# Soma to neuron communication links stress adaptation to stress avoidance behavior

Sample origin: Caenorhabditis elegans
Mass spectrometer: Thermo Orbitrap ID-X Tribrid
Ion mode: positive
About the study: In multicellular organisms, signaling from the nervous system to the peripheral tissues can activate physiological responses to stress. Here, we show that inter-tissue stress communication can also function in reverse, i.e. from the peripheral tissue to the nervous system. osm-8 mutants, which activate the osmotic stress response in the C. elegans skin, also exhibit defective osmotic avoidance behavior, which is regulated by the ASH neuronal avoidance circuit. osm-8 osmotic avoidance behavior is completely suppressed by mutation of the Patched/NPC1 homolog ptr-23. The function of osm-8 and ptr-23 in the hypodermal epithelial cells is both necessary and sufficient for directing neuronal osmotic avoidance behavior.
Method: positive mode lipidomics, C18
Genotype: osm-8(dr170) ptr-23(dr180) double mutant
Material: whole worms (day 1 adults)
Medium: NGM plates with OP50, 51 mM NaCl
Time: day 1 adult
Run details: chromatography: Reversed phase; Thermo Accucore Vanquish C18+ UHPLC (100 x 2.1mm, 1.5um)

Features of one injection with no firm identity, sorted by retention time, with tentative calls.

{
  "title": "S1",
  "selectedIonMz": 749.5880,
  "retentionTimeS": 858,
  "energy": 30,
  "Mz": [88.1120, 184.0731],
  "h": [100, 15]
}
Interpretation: Probably PC 33:0, C41H82NO8P, as [M+H]+. The selected precursor is its M+1 isotope peak. (p = 0.88)

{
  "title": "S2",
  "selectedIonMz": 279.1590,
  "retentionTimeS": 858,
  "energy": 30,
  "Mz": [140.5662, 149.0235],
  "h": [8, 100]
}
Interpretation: C16H23O4+; most likely C16H22O4 as [M+H]+. No structure assigned. A better scan would help confirm this. (p = 0.82).
Chance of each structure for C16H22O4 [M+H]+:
  Dibutyl phthalate, CCCCOC(=O)c1ccccc1C(=O)OCCCC (29%)
  Diisobutyl phthalate, CC(C)COC(=O)c1ccccc1C(=O)OCC(C)C (15%)
  Octyl hydrogen phthalate, CCCCCCCCOC(=O)c1ccccc1C(=O)O (4%)
  not listed (52%)
Peaks:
  149.0235 C8H5O3+

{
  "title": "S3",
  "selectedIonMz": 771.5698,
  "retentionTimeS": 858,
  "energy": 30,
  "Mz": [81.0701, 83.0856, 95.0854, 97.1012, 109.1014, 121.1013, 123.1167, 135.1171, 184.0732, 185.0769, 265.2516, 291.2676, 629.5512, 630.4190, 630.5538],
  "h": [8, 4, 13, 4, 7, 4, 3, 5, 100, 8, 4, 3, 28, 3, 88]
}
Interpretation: Ion formula C43H81NO8P+; adduct and structure open. Likely class: Glycerophospholipids. The selected precursor is its M+1 isotope peak. (p = 0.90)

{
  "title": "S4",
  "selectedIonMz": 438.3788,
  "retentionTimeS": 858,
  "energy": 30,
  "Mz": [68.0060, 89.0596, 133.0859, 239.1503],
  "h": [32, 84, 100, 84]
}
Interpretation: Tentative composition C23H52NO6+. A better scan would help confirm this. (p = 0.88)

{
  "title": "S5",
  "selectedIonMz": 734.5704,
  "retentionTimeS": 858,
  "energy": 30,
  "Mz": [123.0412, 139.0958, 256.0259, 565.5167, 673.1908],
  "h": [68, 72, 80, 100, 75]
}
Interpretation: Tentative composition C40H81NO8P+. A better scan would help confirm this. Much of the strong signal is not assigned to this ion.

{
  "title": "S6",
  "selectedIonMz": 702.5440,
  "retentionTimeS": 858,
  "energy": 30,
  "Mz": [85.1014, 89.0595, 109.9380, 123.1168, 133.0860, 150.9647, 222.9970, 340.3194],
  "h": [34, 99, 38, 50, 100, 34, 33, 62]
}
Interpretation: Tentative composition C39H77NO7P+. Likely class: Glycerophospholipids. A better scan would help confirm this. (p = 0.69).
Peaks:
  85.1014 C6H13+
  123.1168 C9H15+

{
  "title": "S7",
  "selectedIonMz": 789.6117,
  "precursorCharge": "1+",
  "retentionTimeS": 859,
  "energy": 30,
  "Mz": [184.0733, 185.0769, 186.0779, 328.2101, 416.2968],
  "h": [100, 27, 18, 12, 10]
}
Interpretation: Tentatively the lipid PC 33:0 (C41H82NO8P, [M+CH3CN+H]+). Another ion of the same compound would help confirm this. (p = 0.56).
Peaks:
  184.0733 C5H15NO4P+

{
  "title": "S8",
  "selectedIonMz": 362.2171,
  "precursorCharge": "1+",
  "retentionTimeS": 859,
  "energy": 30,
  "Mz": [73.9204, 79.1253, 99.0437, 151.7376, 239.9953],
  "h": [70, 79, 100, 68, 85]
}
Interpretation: Tentative composition C17H32NO7+. A better scan would help confirm this. Much of the strong signal is not assigned to this ion.

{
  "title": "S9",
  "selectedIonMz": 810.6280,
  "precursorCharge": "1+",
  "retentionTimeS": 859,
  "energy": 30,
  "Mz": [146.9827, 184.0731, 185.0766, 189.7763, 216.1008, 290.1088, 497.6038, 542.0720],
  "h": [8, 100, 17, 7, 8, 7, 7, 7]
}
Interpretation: Tentative composition C47H87NO7P+.

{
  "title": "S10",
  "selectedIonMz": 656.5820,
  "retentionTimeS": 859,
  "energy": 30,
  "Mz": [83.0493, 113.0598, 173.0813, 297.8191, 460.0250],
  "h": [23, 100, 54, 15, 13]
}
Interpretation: C39H78NO6+; most likely C39H74O6 as [M+NH4]+. No structure assigned. (p = 0.77).
Peaks:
  83.0493 C5H7O+
  113.0598 C6H9O2+
  173.0813 C8H13O4+

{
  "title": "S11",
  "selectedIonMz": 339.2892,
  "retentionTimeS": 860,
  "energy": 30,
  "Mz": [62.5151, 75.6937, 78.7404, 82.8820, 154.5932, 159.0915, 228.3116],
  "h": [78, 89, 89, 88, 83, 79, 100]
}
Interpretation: Ion formula C21H39O3+; adduct and structure open. A better scan would help confirm this. Much of the strong signal is not assigned to this ion.

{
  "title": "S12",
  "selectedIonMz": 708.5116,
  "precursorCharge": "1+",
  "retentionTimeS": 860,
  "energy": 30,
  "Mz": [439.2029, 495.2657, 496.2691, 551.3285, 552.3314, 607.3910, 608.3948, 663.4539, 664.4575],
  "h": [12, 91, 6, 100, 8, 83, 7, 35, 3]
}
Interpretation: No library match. Tentative formulas, best first: C44H71NO4P+, score 0.47. Neutral losses: C2H7N to 663.4539.

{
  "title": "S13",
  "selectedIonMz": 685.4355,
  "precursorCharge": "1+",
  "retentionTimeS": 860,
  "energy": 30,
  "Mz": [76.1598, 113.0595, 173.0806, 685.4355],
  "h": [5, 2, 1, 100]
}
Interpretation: Ion formula C42H63NaO4P+; adduct and structure open. Another ion of the same compound would help confirm this.

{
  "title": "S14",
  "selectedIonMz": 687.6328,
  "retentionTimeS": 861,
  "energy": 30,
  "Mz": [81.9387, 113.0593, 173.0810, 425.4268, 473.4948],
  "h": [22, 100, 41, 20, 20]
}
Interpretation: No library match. Formula: undetermined. Fragments with one fitting formula: 173.0810 C8H13O4+, 113.0593 C6H9O2+.

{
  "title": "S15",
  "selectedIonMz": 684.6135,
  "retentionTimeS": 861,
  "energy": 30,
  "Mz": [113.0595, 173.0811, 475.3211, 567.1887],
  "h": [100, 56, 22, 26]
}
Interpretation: Tentative composition C41H82NO6+.
Peaks:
  113.0595 C6H9O2+
  173.0811 C8H13O4+

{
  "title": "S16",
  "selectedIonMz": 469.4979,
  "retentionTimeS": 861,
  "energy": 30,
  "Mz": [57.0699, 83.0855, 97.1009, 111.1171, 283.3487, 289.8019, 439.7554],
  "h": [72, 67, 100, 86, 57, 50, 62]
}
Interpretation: Tentative composition C31H65O2+. (p = 0.55).
Chance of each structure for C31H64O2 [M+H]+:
  hentriacontane-1,16-diol, CCCCCCCCCCCCCCCC(O)CCCCCCCCCCCCCCCO (16%)
  hentriacontane-2,6-diol, CCCCCCCCCCCCCCCCCCCCCCCCCC(O)CCCC(C)O (7%)
  6,8-Hentriacontanediol, CCCCCCCCCCCCCCCCCCCCCCCC(O)CC(O)CCCCC (6%)
  hentriacontane-1,1-diol, CCCCCCCCCCCCCCCCCCCCCCCCCCCCCCC(O)O (4%)
  hentriacontane-1,2-diol, CCCCCCCCCCCCCCCCCCCCCCCCCCCCCC(O)CO (4%)
  not listed (63%)
Peaks:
  57.0699 C4H9+
  83.0855 C6H11+
  97.1009 C7H13+
  111.1171 C8H15+

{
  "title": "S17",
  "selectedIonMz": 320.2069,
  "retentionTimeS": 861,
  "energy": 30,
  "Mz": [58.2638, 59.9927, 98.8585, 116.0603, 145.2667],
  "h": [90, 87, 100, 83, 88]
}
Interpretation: Ion formula C15H30NO6+; adduct and structure open. A better scan would help confirm this. Much of the strong signal is not assigned to this ion.

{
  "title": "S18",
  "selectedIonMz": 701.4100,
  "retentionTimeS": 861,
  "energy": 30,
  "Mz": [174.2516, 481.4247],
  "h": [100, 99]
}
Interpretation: Ion formula C42H63KO4P+; adduct and structure open. Another ion of the same compound would help confirm this. Much of the strong signal is not assigned to this ion. The spectrum may be mixed.

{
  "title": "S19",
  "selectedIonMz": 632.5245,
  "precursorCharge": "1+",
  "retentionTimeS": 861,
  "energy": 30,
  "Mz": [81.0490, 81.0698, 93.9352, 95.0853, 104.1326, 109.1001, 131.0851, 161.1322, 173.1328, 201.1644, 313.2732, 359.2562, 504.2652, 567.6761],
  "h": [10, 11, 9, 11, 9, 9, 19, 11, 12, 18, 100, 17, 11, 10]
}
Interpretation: C39H70NO5+; most likely C39H66O5 as [M+NH4]+. No structure assigned. (p = 0.94).
Peaks:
  81.0698 C6H9+
  95.0853 C7H11+
  109.1001 C8H13+
  131.0851 C10H11+
  161.1322 C12H17+
  173.1328 C13H17+
  201.1644 C15H21+
  313.2732 C19H37O3+

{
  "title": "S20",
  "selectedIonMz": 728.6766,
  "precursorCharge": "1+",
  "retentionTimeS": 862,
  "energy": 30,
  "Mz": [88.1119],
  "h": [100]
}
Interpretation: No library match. Tentative formulas, best first: C44H90NO6+, score 0.64. Fragments with one fitting formula: 88.1119 C5H14N+.

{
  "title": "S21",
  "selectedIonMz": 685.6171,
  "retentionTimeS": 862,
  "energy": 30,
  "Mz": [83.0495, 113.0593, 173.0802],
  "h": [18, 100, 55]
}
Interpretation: Tentative composition C41H82NO6+. The selected precursor is its M+1 isotope peak. (p = 0.79) The spectrum may be mixed.

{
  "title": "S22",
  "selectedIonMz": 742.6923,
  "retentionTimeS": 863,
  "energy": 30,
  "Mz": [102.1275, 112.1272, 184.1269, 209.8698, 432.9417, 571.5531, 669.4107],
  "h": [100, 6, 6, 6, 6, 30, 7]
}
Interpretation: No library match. Tentative formulas, best first: C45H92NO6+, score 0.73. Fragments with one fitting formula: 102.1275 C6H16N+.

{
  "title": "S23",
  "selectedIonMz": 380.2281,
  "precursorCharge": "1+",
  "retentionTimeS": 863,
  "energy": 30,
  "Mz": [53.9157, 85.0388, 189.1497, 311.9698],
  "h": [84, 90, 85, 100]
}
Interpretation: Tentative composition C17H34NO8+. Another ion of the same compound would help confirm this. Much of the strong signal is not assigned to this ion.

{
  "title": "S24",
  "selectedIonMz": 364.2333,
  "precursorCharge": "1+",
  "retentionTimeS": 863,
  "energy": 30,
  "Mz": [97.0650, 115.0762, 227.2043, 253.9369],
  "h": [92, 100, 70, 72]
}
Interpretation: Tentative composition C17H34NO7+. Another ion of the same compound would help confirm this. (p = 0.78).
Peaks:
  97.0650 C6H9O+
  115.0762 C6H11O2+

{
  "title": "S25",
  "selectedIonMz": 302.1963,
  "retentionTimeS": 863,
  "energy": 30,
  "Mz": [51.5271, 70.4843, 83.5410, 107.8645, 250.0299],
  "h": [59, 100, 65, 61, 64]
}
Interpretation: Tentative composition C15H28NO5+. A better scan would help confirm this. Much of the strong signal is not assigned to this ion.
